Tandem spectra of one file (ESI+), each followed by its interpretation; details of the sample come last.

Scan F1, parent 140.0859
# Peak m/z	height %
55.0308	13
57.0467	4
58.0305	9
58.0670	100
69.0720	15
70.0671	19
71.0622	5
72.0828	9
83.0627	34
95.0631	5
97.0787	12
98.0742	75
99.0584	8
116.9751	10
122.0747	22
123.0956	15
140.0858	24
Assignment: Mass differences fit H2O to 122.0747, C2H2O to 98.0742. Retention 569 s.

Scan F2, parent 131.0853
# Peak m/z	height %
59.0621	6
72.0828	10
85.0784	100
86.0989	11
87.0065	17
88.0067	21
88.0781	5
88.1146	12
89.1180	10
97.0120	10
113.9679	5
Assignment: Tentative composition C10H11+. Possibly formed in the source. Retention 570 s.

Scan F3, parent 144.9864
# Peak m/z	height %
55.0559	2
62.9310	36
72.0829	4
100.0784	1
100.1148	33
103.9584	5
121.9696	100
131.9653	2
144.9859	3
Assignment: Reads as inorganic or metal-containing ion. Estimated probability 0.80. Retention 571 s.

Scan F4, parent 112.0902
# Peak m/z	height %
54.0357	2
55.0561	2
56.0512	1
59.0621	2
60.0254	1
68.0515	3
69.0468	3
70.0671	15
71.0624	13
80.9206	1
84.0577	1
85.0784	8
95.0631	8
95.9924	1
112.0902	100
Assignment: Mass differences fit NH3 to 95.0631, HCN to 85.0784. Retention 572 s.

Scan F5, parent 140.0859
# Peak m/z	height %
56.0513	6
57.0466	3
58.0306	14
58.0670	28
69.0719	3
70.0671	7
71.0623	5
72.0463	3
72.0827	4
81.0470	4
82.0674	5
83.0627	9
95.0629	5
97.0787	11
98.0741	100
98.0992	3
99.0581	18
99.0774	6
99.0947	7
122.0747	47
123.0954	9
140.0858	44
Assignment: Mass differences fit H2O to 122.0747, C2H2O to 98.0741. Retention 573 s.

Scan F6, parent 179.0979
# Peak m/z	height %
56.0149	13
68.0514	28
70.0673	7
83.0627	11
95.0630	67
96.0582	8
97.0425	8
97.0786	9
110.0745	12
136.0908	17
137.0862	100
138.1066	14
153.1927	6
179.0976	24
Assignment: Mass differences fit C2H2O to 137.0862, HNCO to 136.0908. Retention 574 s.

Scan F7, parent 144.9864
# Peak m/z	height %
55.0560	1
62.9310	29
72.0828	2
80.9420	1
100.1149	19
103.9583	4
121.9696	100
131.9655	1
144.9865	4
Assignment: Reads as inorganic or metal-containing ion. Estimated probability 0.80. Retention 575 s.

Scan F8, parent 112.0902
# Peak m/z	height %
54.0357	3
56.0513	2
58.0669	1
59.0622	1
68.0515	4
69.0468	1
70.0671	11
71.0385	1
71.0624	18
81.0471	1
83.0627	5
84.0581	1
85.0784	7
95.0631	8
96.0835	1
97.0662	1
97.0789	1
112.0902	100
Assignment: Mass differences fit NH3 to 95.0631, HCN to 85.0784. Retention 575 s.

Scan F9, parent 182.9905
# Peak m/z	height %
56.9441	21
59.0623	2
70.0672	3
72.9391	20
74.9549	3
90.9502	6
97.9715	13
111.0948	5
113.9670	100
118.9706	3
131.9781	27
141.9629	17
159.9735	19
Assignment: Reads as inorganic or metal-containing ion. Estimated probability 0.80. Retention 577 s.

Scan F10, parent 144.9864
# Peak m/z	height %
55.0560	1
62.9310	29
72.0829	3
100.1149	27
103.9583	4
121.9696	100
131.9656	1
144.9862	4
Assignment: Reads as inorganic or metal-containing ion. Estimated probability 0.80. Retention 578 s.

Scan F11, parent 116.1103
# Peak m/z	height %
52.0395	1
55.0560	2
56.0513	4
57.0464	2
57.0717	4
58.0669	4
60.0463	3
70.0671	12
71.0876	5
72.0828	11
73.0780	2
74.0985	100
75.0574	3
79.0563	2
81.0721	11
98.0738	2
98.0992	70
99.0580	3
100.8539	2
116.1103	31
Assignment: Mass differences fit H2O to 98.0992, H2O + NH3 to 81.0721, C2H2O to 74.0985. Retention 579 s.

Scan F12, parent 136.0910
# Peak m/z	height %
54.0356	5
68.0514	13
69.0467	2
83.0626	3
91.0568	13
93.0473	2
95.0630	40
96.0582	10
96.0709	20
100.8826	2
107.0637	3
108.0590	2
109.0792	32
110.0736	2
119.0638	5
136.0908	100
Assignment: Mass differences fit NH3 to 119.0638, HCN to 109.0792. Retention 580 s.

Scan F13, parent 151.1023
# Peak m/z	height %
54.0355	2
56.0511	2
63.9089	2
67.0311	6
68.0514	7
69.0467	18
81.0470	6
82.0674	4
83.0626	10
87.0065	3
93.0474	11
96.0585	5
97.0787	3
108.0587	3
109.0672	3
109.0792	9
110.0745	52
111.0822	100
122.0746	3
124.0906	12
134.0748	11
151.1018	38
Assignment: Mass differences fit NH3 to 134.0748, HCN to 124.0906. Retention 580 s.

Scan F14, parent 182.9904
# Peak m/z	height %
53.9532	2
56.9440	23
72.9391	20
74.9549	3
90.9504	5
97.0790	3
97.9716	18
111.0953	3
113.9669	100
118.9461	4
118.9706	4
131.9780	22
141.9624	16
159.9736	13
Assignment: Reads as inorganic or metal-containing ion. Estimated probability 0.80. Retention 581 s.

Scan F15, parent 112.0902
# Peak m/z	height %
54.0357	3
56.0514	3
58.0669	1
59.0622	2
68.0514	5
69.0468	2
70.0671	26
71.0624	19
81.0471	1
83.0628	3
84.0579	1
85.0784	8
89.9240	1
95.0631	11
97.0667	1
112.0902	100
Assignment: Mass differences fit NH3 to 95.0631, HCN to 85.0784. Retention 583 s.

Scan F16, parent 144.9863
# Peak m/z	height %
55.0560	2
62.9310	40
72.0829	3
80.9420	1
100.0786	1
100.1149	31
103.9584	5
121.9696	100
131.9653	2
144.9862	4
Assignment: Reads as inorganic or metal-containing ion. Estimated probability 0.80. Retention 585 s.

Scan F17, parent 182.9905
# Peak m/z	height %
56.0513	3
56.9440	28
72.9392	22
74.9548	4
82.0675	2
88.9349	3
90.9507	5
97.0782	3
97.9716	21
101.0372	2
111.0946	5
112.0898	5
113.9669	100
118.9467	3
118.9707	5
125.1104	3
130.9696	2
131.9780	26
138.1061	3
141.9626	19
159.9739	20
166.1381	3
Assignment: Reads as inorganic or metal-containing ion. Estimated probability 0.80. Retention 585 s.

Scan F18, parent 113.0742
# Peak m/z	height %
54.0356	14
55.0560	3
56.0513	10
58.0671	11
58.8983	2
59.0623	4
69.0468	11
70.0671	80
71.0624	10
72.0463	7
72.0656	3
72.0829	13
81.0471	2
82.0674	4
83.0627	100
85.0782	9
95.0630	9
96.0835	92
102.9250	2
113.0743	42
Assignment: Mass differences fit CH2O to 83.0627, C2H2O to 71.0624, HNCO to 70.0671. Retention 586 s.

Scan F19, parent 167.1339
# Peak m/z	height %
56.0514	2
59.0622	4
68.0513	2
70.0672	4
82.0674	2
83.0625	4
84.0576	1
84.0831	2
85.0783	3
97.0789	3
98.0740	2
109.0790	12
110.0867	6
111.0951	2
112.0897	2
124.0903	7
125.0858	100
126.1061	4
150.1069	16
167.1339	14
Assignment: Mass differences fit NH3 to 150.1069, C3H6 to 125.0858. Retention 586 s.

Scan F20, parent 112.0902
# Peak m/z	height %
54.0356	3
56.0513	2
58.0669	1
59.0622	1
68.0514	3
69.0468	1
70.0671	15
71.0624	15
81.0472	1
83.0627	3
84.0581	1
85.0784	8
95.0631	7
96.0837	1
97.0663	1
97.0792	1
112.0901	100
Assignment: Mass differences fit NH3 to 95.0631, HCN to 85.0784. Retention 587 s.

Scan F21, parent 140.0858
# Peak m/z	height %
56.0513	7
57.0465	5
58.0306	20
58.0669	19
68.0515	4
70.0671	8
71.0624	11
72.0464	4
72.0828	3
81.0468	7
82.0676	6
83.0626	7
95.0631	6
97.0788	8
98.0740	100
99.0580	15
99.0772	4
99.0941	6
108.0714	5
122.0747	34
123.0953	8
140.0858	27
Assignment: Mass differences fit H2O to 122.0747, C2H2O to 98.0740. Retention 588 s.

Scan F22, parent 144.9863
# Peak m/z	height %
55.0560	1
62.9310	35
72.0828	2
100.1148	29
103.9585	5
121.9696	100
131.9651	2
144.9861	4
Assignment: Reads as inorganic or metal-containing ion. Estimated probability 0.80. Retention 588 s.

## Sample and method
Organism: Mus musculus
Acquired on: Q Exactive
Project: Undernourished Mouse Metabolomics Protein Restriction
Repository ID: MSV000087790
